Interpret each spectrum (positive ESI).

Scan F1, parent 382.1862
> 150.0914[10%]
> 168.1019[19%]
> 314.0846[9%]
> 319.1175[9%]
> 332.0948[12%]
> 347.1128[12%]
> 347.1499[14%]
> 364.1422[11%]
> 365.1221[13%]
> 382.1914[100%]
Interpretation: Mass differences fit H2O + NH3 to 347.1499. By mass alone: 150.0914 C9H12NO+. Retention 242 s.

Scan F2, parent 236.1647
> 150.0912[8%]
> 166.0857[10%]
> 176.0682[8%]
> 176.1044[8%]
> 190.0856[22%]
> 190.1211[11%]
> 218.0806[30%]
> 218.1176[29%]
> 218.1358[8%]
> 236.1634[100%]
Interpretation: Best ion formula, uncertain: C14H22NO2+. Retention 226 s.

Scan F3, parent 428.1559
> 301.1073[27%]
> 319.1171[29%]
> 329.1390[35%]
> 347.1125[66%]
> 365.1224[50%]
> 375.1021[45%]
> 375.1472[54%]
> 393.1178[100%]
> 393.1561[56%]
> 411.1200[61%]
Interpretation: C19H26NO10+; most likely C19H22O10 as [M+NH4]+. No structure assigned. Retention 219 s.
Annotated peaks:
  393.1178 C19H21O9+
  365.1224 C18H21O8+
  347.1125 C18H19O7+
  319.1171 C17H19O6+
  301.1073 C17H17O5+

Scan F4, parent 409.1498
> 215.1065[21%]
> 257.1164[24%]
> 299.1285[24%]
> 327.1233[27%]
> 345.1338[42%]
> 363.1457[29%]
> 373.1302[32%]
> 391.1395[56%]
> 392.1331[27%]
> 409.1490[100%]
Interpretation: Likely Eurycomanone, C=C1C(O)C2(O)OCC34C(CC5C(C)=CC(=O)C(O)C5(C)C23)OC(=O)C(O)C14O or a close isomer (C20H24O9, [M+H]+). Retention 242 s.
Annotated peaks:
  409.1490 precursor
  391.1395 C20H23O8+
  345.1338 C19H21O6+
  327.1233 C19H19O5+
  299.1285 C18H19O4+
  257.1164 C16H17O3+
  215.1065 C14H15O2+
Candidates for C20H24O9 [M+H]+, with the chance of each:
  Eurycomanone, C=C1C(O)C2(O)OCC34C(CC5C(C)=CC(=O)C(O)C5(C)C23)OC(=O)C(O)C14O 44%
  CC1=CC(=O)C(O)C2(C)C1CC1OC(=O)C(O)C3(O)C(C)C4(O)C(=O)OCC13C42 23%
  CC1C(=O)OC2C(O)C34C5CC(C(C)(C)C)C36CC(=O)OC6OC4(C(=O)O5)C12O 8%
  something else 25%

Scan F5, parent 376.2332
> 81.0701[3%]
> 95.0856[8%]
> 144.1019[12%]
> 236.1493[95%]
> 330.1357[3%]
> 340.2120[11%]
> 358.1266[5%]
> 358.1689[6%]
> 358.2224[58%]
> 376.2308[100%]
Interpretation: Tentatively the lipid LDGTS 8:1;O (C18H33NO7, [M+H]+). Retention 221 s.
Annotated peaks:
  376.2308 precursor
  358.2224 C18H32NO6+
  340.2120 C18H30NO5+
  236.1493 C10H22NO5+
  144.1019 C7H14NO2+
  95.0856 C7H11+

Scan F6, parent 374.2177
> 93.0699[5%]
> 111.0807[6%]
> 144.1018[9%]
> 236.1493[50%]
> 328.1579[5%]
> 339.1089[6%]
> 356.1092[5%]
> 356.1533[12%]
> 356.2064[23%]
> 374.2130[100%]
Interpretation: Mass differences fit H2O to 356.2064. Ranked ion formulas (unconfirmed): C18H32NO7+ 0.86. If right, neutral C18H31NO7, [M+H]+. Under C18H32NO7+: peaks explained: 356.2064 C18H30NO6+, 236.1493 C10H22NO5+, 144.1018 C7H14NO2+, 111.0807 C7H11O+, 93.0699 C7H9+. Retention 228 s.

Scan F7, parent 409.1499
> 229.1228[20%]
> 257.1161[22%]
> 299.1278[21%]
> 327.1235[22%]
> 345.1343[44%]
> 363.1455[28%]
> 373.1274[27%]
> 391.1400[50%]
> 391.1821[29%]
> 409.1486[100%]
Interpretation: [M+H]+ of C20H24O9; a weak lead is Eurycomanone, C=C1C(O)C2(O)OCC34C(CC5C(C)=CC(=O)C(O)C5(C)C23)OC(=O)C(O)C14O or something close to it. Retention 231 s.
Annotated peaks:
  409.1486 precursor
  391.1400 C20H23O8+
  373.1274 C20H21O7+
  345.1343 C19H21O6+
  327.1235 C19H19O5+
  299.1278 C18H19O4+
  229.1228 C15H17O2+
Candidates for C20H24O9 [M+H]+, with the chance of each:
  Eurycomanone, C=C1C(O)C2(O)OCC34C(CC5C(C)=CC(=O)C(O)C5(C)C23)OC(=O)C(O)C14O 30%
  CC1=CC(=O)C(O)C2(C)C1CC1OC(=O)C(O)C3(O)C(C)C4(O)C(=O)OCC13C42 4%
  CC1C(=O)OC2CC34C5OC(=O)C3(OC3OC(=O)C(O)C34C(C(C)(C)C)C5O)C21 4%
  CC1C(=O)OC2C(O)C34C5CC(C(C)(C)C)C36CC(=O)OC6OC4(C(=O)O5)C12O 3%
  something else 59%

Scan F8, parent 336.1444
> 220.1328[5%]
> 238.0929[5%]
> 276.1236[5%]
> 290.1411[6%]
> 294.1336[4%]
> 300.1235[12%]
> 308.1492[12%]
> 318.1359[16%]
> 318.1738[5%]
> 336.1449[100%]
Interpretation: Best ion formula, uncertain: C17H22NO6+. Retention 217 s.
Annotated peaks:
  336.1449 precursor
  308.1492 C16H22NO5+
  300.1235 C17H18NO4+
  294.1336 C15H20NO5+
  276.1236 C15H18NO4+
  220.1328 C13H18NO2+

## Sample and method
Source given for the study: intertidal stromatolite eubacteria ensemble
Mass spectrometer: Q Exactive
Preparation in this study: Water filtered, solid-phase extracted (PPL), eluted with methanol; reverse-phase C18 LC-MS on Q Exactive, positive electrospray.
Sample: site: S4; method: C18 reverse phase, positive ESI, Q Exactive; material: pool water (dissolved organic matter); setting: stromatolite barrage pool
Study: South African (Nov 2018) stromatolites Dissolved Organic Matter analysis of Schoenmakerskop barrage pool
